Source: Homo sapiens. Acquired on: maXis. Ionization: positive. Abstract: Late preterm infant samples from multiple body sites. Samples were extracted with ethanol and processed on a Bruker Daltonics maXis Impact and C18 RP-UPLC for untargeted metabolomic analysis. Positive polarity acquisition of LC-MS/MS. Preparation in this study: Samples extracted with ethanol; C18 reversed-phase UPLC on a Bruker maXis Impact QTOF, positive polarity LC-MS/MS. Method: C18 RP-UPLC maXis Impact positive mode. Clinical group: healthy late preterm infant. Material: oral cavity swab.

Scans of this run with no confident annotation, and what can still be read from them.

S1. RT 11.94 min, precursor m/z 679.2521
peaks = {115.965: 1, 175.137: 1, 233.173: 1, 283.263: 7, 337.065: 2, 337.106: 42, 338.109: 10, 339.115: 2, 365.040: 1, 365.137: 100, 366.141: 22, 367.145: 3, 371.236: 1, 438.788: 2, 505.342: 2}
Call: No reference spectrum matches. Ranked ion formulas (unconfirmed): C40H39O10+ (score 0.25, explains 87%).

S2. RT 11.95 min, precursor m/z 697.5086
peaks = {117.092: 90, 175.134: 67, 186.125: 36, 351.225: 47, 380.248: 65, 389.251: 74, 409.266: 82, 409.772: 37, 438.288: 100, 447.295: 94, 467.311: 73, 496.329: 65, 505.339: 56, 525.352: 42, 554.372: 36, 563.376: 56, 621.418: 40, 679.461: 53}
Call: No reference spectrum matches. No confident formula.

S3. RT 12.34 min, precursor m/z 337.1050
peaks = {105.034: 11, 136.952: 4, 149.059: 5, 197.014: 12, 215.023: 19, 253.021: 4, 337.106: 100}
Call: Ion formula probably C18H18NaO5+.

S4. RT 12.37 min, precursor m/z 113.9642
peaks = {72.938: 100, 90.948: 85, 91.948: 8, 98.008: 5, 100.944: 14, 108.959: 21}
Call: Likely inorganic or metal-containing ion. (p = 0.80)

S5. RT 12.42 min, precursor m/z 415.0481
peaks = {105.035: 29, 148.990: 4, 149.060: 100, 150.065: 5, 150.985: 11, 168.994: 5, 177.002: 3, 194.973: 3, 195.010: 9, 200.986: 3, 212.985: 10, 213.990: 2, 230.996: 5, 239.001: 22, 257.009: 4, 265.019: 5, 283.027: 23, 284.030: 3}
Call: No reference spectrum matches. Ranked ion formulas (unconfirmed): C20H15O8S+ (score 0.36, explains 96%); C18H16NaO8S+ (score 0.10, explains 100%).

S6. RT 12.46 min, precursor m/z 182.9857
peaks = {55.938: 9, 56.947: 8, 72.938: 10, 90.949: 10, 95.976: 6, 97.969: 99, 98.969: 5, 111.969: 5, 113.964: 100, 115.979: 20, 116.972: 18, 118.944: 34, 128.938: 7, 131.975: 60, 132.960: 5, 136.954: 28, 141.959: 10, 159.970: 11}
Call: Likely inorganic or metal-containing ion. (p = 0.80)
